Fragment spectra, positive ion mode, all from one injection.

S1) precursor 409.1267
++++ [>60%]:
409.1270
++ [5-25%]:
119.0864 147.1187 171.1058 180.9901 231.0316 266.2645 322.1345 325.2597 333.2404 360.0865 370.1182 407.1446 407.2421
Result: Ion formula probably C21H22NaO7+. A better scan would help confirm this. RT 5.6 min.

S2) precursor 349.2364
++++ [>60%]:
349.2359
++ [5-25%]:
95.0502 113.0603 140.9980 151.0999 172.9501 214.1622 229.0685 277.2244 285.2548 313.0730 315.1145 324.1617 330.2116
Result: Ion formula probably C19H34NaO4+. This ion alone may not settle the call. RT 5.7 min.

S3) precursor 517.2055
++++ [>60%]:
149.0599 [C9H9O2+]
++ [5-25%]:
150.0626 193.0863 [C11H13O3+] 307.1153 351.1409
+ [<5%]:
105.0354 113.0599 308.1220 515.3700
Result: Ion formula probably C27H33O10+. A better scan would help confirm this. RT 5.7 min.

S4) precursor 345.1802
++++ [>60%]:
345.1812 [C19H25N2O4+ (precursor)]
+++ [25-60%]:
163.0751 [C10H11O2+] 343.2246
++ [5-25%]:
105.0339 [C7H5O+] 164.0764 233.0543 289.1183 [C15H17N2O4+ (loss of C4H8)]
+ [<5%]:
95.0900 99.0822 137.0550 [C3H9N2O4+] 149.0406 171.0950 303.1514 316.7098
Result: Likely formula C19H24N2O4 ([M+H]+, ion C19H25N2O4+). A better scan would help confirm this. RT 5.7 min.

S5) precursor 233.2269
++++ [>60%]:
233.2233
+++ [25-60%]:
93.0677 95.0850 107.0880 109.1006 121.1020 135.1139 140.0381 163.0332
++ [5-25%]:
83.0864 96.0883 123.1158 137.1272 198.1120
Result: Ion formula probably C17H29+. RT 5.7 min.

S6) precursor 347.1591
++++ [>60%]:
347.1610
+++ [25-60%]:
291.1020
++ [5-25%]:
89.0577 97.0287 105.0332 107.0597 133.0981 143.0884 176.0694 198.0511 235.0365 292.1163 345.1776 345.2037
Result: Ion formula probably C14H29NaO6P+. A better scan would help confirm this. RT 5.7 min.

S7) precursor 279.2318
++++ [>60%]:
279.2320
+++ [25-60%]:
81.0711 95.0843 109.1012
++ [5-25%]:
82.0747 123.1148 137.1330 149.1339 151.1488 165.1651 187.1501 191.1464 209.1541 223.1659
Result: The ion is C18H31O2+. RT 5.8 min.

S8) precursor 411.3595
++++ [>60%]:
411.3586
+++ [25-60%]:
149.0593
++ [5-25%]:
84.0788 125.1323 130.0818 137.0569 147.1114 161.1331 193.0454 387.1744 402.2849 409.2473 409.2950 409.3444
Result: The ion is C24H47N2O3+. A better scan would help confirm this. RT 5.8 min.

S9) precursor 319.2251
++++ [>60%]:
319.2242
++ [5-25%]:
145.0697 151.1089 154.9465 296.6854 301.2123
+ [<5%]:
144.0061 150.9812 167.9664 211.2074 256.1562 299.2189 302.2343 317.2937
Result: Ion formula probably C18H32NaO3+. A better scan would help confirm this. RT 5.8 min.

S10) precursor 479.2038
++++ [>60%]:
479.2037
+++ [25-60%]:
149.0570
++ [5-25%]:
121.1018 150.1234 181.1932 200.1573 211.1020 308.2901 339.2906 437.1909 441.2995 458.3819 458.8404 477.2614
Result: Ion formula probably C26H32NaO7+. This ion alone may not settle the call. RT 5.8 min.

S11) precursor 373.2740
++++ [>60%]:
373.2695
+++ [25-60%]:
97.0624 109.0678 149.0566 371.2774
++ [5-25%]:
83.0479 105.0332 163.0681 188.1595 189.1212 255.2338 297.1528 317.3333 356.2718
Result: No confident formula. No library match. RT 5.8 min.

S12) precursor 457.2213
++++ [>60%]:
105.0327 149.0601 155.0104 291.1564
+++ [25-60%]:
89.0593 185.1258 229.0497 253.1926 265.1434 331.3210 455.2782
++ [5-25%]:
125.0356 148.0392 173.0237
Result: Ion formula probably C26H33O7+. A better scan would help confirm this. RT 5.8 min.

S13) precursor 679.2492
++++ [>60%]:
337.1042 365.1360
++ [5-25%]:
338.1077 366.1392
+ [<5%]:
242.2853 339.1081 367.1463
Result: Ranked ion formulas (unconfirmed): C27H43N4O14S+ (89% of fragment height). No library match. RT 5.9 min.

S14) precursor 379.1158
++++ [>60%]:
163.0751 [C10H11O2+] 379.1163 [C20H20NaO6+ (precursor)]
++ [5-25%]:
105.0334 [C7H5O+] 164.0770
+ [<5%]:
91.0544 106.0335 163.0165 305.2889 345.2351 377.3222
Result: Likely formula C20H20O6 ([M+Na]+, ion C20H20NaO6+). Class: Benzene and substituted derivatives. RT 5.9 min.
Ranked candidates for C20H20O6 [M+Na]+: CC(COC(=O)C(C)OC(=O)c1ccccc1)OC(=O)c1ccccc1 (in silico) (0.06); CC(COC(=O)c1ccccc1)OC(=O)C(C)OC(=O)c1ccccc1 (in silico) (0.04); something else (0.90)

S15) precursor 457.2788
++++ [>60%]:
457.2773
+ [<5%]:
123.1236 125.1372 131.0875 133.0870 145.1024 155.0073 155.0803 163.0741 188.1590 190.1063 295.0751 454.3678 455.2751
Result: Ion formula probably C22H42NaO8+. This ion alone may not settle the call. RT 5.9 min.

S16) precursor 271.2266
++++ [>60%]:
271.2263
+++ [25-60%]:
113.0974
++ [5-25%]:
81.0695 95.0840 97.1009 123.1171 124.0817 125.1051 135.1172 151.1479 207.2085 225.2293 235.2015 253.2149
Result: Ion formula probably C16H31O3+. RT 5.9 min.

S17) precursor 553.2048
++++ [>60%]:
149.0595 [C9H9O2+] 553.2038 [C28H34NaO10+ (precursor)]
++ [5-25%]:
150.0609 193.0842 [C9H14NaO3+] 242.2879 536.9913
+ [<5%]:
163.0772 243.2820 323.7249 333.1031 341.1011 [C19H17O6+] 535.3419 551.2473 551.3472
Result: Ion formula probably C28H34NaO10+. RT 5.9 min.

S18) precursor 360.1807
++++ [>60%]:
163.0754 [C10H11O2+]
++ [5-25%]:
105.0333 [C7H5O+] 164.0794
Result: Tentatively Di(propylene glycol) dibenzoate, CC(COCC(C)OC(=O)c1ccccc1)OC(=O)c1ccccc1 (C20H22O5, [M+NH4]+). RT 6.0 min.
Ranked candidates for C20H22O5 [M+NH4]+: Di(propylene glycol) dibenzoate, CC(COCC(C)OC(=O)c1ccccc1)OC(=O)c1ccccc1 (0.51); 2-(2-benzoyloxypropoxy)propyl benzoate, CC(COC(=O)c1ccccc1)OCC(C)OC(=O)c1ccccc1 (0.14); 2-(1-benzoyloxypropan-2-yloxy)propyl benzoate, CC(COC(=O)c1ccccc1)OC(C)COC(=O)c1ccccc1 (0.06); 3-(3-benzoyloxypropoxy)propyl benzoate, O=C(OCCCOCCCOC(=O)c1ccccc1)c1ccccc1 (0.04); something else (0.25)

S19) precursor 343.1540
++++ [>60%]:
163.0754 [C10H11O2+]
+++ [25-60%]:
105.0334 [C7H5O+]
++ [5-25%]:
164.0784
Result: Likely Di(propylene glycol) dibenzoate, CC(COCC(C)OC(=O)c1ccccc1)OC(=O)c1ccccc1 or a close isomer (C20H22O5, [M+H]+). RT 6.0 min.
Ranked candidates for C20H22O5 [M+H]+: Di(propylene glycol) dibenzoate, CC(COCC(C)OC(=O)c1ccccc1)OC(=O)c1ccccc1 (0.34); 2-(2-benzoyloxypropoxy)propyl benzoate, CC(COC(=O)c1ccccc1)OCC(C)OC(=O)c1ccccc1 (0.11); 3-(3-benzoyloxypropoxy)propyl benzoate, O=C(OCCCOCCCOC(=O)c1ccccc1)c1ccccc1 (0.10); 2-(1-benzoyloxypropan-2-yloxy)propyl benzoate, CC(COC(=O)c1ccccc1)OC(C)COC(=O)c1ccccc1 (0.09); something else (0.36)

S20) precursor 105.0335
++++ [>60%]:
105.0338 [C7H5O+ (precursor)]
++ [5-25%]:
77.0387 [C6H5+ (loss of CO)] 95.0491
Result: The ion is C7H5O+. A better scan would help confirm this. RT 6.0 min.
Ranked candidates for C7H4O [M+H]+: bicyclo[3.1.0]hexa-1,3,5-triene-2-carbaldehyde, O=Cc1ccc2cc1-2 (0.12); bicyclo[2.2.1]hepta-1(6),3,5-trien-2-one, O=C1C=C2C=C=C1C2 (0.06); C=C1C=C=C=CC1=O (0.06); bicyclo[3.2.0]hepta-1,4,6-trien-3-one, O=c1cc2ccc-2c1 (0.03); something else (0.73)

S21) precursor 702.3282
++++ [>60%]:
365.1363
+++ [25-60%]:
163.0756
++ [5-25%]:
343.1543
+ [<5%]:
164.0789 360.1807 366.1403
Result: Ion formula probably C40H48NO10+. This ion alone may not settle the call. RT 6.0 min.

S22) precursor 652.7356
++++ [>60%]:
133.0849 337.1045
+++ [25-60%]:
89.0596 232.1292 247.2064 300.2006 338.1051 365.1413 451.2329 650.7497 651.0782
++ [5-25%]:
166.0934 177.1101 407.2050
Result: By mass alone: 89.0596 C4H9O2+. No confident formula. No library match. RT 6.1 min.

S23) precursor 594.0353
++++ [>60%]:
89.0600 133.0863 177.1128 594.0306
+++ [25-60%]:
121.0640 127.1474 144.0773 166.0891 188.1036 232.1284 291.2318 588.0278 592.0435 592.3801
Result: By mass alone: 133.0863 C6H13O3+, 89.0600 C4H9O2+. No confident formula. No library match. RT 6.1 min.

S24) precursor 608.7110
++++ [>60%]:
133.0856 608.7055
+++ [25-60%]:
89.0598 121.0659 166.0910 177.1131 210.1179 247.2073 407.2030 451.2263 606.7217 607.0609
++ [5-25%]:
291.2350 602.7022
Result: By mass alone: 89.0598 C4H9O2+. No confident formula. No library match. RT 6.1 min.

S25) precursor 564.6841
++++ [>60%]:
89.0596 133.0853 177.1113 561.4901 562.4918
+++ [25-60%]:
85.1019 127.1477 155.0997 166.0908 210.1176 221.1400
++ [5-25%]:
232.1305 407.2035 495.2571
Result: By mass alone: 127.1477 C9H19+, 89.0596 C4H9O2+. No confident formula. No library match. RT 6.1 min.

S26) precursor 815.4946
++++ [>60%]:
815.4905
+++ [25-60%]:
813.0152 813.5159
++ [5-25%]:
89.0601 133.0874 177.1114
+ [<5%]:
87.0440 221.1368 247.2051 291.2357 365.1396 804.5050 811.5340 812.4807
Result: By mass alone: 89.0601 C4H9O2+, 87.0440 C4H7O2+. No confident formula. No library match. RT 6.1 min.

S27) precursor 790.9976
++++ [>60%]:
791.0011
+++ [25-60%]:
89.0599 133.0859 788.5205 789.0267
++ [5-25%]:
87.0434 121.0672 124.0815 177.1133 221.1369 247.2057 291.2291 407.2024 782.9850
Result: By mass alone: 133.0859 C6H13O3+, 89.0599 C4H9O2+, 87.0434 C4H7O2+. No confident formula. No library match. RT 6.1 min.

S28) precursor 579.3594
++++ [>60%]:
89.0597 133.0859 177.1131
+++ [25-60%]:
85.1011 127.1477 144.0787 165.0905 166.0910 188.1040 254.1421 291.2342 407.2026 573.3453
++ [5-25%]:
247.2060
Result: By mass alone: 133.0859 C6H13O3+, 127.1477 C9H19+, 89.0597 C4H9O2+, 85.1011 C6H13+. No confident formula. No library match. RT 6.1 min.

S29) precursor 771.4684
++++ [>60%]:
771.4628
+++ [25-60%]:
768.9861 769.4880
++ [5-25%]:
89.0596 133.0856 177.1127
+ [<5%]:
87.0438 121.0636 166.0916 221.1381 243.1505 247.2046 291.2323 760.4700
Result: By mass alone: 133.0856 C6H13O3+, 89.0596 C4H9O2+, 87.0438 C4H7O2+. No confident formula. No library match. RT 6.1 min.

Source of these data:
Organism or sample type: Homo sapiens
Acquired on: maXis
Material: feces
Data set: Danone fermentation study
Tags: fecal, fermentation, fermented foods
